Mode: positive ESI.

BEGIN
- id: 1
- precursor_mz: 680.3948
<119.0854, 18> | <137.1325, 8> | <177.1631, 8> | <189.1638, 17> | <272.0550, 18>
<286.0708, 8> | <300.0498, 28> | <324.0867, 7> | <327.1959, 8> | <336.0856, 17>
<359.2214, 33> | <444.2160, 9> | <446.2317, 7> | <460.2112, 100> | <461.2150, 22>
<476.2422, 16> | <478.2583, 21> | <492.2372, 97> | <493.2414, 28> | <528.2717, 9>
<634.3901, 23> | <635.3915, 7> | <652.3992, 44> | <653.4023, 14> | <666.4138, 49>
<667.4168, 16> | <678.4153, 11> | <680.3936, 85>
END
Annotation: Precursor loses CO to 652.3992, CH2O2 to 634.3901. By mass alone: 119.0854 C9H11+. Formula: undetermined. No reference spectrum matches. It comes off at 1033 s.

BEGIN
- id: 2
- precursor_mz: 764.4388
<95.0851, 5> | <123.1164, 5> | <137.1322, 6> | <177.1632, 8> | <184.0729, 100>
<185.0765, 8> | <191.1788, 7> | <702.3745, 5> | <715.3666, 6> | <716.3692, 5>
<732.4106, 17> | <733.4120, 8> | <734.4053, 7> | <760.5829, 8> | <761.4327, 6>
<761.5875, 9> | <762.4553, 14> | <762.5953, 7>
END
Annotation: Precursor loses CH4O to 732.4106. By mass alone: 95.0851 C7H11+. Formula: undetermined. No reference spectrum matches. It comes off at 1039 s.

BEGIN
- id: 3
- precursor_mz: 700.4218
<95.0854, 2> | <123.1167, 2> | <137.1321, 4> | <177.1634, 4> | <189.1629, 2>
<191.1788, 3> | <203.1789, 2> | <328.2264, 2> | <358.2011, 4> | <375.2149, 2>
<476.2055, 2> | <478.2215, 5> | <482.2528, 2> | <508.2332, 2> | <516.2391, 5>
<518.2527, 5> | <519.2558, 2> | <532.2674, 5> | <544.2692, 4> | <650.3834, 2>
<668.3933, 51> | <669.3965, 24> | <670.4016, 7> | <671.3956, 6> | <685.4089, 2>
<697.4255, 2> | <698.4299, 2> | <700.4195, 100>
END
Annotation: Precursor loses CH4O to 668.3933. Ranked ion formulas (unconfirmed): C43H58NO7+, score 0.55. Top candidate: [M+H]+ of C43H57NO7. Assuming C43H58NO7+: assigned ions: 671.3956 C42H55O7+, 668.3933 C42H54NO6+, 650.3834 C42H52NO5+, 544.2692 C33H38NO6+, 532.2674 C32H38NO6+, 518.2527 C31H36NO6+, 516.2391 C31H34NO6+, 478.2215 C28H32NO6+, 476.2055 C28H30NO6+, 358.2011 C21H28NO4+, 328.2264 C21H30NO2+, 203.1789 C15H23+, 191.1788 C14H23+, 189.1629 C14H21+, 123.1167 C9H15+. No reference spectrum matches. It comes off at 1038 s.

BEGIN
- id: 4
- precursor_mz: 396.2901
<162.0543, 1> "C9H8NO2+" | <204.1018, 6> "C12H14NO2+" | <205.1097, 11> | <206.1128, 1> | <394.2740, 1>
<396.2895, 100> "C26H38NO2+ precursor"
END
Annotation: Best ion formula, uncertain: C26H38NO2+. Confidence 0.56. It comes off at 1040 s.

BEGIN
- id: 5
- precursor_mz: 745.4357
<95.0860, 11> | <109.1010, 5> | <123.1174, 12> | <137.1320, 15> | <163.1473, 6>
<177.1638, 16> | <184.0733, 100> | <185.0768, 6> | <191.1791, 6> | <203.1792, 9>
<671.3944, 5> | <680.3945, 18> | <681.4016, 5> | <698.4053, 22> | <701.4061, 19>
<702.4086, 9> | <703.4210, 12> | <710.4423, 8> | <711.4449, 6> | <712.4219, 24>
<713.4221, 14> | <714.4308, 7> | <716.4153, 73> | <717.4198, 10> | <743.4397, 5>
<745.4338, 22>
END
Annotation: Precursor loses C2H2O to 703.4210. By mass alone: 123.1174 C9H15+, 109.1010 C8H13+, 95.0860 C7H11+. Formula: undetermined. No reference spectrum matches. It comes off at 1037 s.

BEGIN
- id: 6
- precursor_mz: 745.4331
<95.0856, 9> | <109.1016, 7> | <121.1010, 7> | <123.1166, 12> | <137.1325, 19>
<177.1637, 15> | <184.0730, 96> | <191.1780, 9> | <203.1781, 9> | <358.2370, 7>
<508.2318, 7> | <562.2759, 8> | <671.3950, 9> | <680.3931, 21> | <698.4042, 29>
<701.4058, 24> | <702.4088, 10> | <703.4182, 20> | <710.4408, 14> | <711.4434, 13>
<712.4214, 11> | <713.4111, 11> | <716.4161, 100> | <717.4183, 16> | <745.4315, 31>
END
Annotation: Precursor loses CH4O to 713.4111, H2S to 711.4434, C2H2O to 703.4182. By mass alone: 123.1166 C9H15+, 121.1010 C9H13+, 109.1016 C8H13+, 95.0856 C7H11+. Formula: undetermined. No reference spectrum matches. It comes off at 1034 s.

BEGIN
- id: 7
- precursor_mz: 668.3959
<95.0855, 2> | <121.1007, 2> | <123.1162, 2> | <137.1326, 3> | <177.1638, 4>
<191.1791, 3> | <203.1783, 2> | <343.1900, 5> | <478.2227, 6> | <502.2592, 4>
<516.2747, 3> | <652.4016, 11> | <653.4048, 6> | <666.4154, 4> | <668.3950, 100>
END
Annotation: By mass alone: 121.1007 C9H13+, 95.0855 C7H11+. Formula: undetermined. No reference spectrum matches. It comes off at 1042 s.

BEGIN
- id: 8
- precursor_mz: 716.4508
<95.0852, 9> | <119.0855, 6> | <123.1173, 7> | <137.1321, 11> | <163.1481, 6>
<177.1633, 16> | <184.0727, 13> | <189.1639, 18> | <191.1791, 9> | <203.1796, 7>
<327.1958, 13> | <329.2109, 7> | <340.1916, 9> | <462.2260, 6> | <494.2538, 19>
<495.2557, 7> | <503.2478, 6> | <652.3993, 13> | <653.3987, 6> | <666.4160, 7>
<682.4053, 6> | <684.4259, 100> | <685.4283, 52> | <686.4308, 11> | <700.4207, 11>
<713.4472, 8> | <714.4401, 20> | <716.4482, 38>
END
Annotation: Precursor loses CH4O to 684.4259. By mass alone: 163.1481 C12H19+, 123.1173 C9H15+, 119.0855 C9H11+, 95.0852 C7H11+. Ranked ion formulas (unconfirmed): C44H62NO7+, score 0.11. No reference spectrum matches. It comes off at 1047 s.

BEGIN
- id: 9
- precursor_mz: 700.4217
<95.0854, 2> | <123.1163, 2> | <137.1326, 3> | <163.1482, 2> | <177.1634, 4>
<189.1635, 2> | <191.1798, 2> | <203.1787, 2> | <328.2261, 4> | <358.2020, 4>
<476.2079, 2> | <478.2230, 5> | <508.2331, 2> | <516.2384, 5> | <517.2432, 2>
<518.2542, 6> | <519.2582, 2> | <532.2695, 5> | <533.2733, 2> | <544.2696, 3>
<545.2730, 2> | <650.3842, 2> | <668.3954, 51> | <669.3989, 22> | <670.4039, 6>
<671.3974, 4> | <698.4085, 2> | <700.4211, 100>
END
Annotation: Precursor loses CH4O to 668.3954. Ranked ion formulas (unconfirmed): C43H58NO7+, score 0.56. Top candidate: [M+H]+ of C43H57NO7. Assuming C43H58NO7+: main product ions: 671.3974 C42H55O7+, 668.3954 C42H54NO6+, 650.3842 C42H52NO5+, 544.2696 C33H38NO6+, 532.2695 C32H38NO6+, 518.2542 C31H36NO6+, 516.2384 C31H34NO6+, 478.2230 C28H32NO6+, 476.2079 C28H30NO6+, 358.2020 C21H28NO4+, 328.2261 C21H30NO2+, 191.1798 C14H23+. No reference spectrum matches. It comes off at 1040 s.

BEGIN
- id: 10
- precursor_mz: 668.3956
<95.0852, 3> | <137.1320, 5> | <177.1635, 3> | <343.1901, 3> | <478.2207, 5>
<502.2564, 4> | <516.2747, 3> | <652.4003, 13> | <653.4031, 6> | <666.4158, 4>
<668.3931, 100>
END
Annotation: By mass alone: 95.0852 C7H11+. Formula: undetermined. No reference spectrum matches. It comes off at 1043 s.

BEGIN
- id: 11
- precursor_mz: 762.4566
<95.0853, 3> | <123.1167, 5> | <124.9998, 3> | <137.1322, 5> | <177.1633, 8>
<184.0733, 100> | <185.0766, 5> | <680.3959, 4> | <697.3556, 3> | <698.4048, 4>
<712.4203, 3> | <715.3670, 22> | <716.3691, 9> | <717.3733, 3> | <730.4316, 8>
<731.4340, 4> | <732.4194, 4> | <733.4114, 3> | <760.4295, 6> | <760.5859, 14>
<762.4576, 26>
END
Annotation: By mass alone: 123.1167 C9H15+. Formula: undetermined. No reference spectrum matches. It comes off at 1042 s.

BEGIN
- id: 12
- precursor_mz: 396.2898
<204.1014, 7> "C12H14NO2+" | <205.1090, 11> | <206.1131, 2> | <396.2892, 100> "C26H38NO2+ precursor"
END
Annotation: Best ion formula, uncertain: C26H38NO2+. Confidence 0.56. It comes off at 1037 s.

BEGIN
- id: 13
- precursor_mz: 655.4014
<95.0853, 10> "C7H11+" | <121.1011, 6> "C9H13+" | <123.1168, 7> "C9H15+" | <137.1322, 22> | <177.1631, 9>
<191.1799, 5> "C14H23+" | <203.1803, 6> "C15H23+" | <315.0863, 6> "C17H15O6+" | <462.2278, 14> | <463.1755, 9>
<465.2274, 7> "C28H33O6+" | <487.2464, 7> "C31H35O5+" | <505.2572, 14> "C31H37O6+" | <506.2626, 6> | <637.3913, 10> "C42H53O5+ (H2O lost)"
<638.3926, 7> | <652.4002, 16> | <653.3942, 13> | <655.4008, 100>
END
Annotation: C42H55O6+; most likely C42H54O6 as [M+H]+. No structure assigned. A better scan would help confirm this. Confidence 0.88. It comes off at 1045 s.
Possible structures for C42H54O6 [M+H]+ (probability): C=C1CCCC2C1(C)CCC(C)C2(C)CC1=C(O)c2c(oc3c(CC4(C)C(C)CCC5(C)C(=C)CCCC54)c(O)c(O)cc23)C(=O)C1=O, p=0.09; C=C1CCCC2C1(C)CCC(C)C2(C)CC1=C(O)C(C2=CC(=O)C(=O)C(CC3(C)C(C)CCC4(C)C(=C)CCCC43)=C2O)=CC(=O)C1=O, p=0.03; not listed, p=0.88

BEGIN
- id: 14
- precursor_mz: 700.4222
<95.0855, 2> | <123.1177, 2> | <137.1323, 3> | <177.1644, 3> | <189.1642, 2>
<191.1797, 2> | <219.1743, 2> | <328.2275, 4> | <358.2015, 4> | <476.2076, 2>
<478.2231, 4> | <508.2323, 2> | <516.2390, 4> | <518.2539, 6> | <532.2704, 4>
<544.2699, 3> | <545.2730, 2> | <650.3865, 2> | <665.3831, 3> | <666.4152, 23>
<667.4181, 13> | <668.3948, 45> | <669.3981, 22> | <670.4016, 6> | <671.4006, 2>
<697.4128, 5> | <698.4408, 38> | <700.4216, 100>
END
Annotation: Precursor loses CH4O to 668.3948. Formula: undetermined. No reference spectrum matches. It comes off at 1047 s.

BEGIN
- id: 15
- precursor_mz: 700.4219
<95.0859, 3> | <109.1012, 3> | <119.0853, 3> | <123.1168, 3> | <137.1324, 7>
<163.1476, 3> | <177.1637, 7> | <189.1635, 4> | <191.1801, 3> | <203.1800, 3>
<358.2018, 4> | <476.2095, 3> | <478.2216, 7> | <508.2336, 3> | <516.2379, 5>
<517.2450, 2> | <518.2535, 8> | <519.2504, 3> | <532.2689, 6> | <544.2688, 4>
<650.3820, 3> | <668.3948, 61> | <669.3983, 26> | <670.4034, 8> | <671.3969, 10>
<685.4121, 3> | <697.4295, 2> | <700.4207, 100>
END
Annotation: Precursor loses CH4O to 668.3948. Ranked ion formulas (unconfirmed): C43H58NO7+, score 0.55. Top candidate: [M+H]+ of C43H57NO7. Assuming C43H58NO7+: peaks explained: 671.3969 C42H55O7+, 668.3948 C42H54NO6+, 650.3820 C42H52NO5+, 544.2688 C33H38NO6+, 532.2689 C32H38NO6+, 518.2535 C31H36NO6+, 516.2379 C31H34NO6+, 508.2336 C29H34NO7+, 478.2216 C28H32NO6+, 476.2095 C28H30NO6+, 358.2018 C21H28NO4+, 203.1800 C15H23+, 191.1801 C14H23+, 189.1635 C14H21+, 163.1476 C12H19+, 123.1168 C9H15+, 119.0853 C9H11+, 109.1012 C8H13+, 95.0859 C7H11+. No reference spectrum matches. It comes off at 1037 s.

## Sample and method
Sample origin: Ircinia (sponge)
Run details: material: frozen sponge tissue; extract: dichloromethane-methanol (1:1); setting: Solomon Islands; method: C18 reversed phase, positive ESI, Bruker ImpactII Qq-TOF
Study: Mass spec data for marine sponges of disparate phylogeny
Tags: Marine sponge, Natural products
Repository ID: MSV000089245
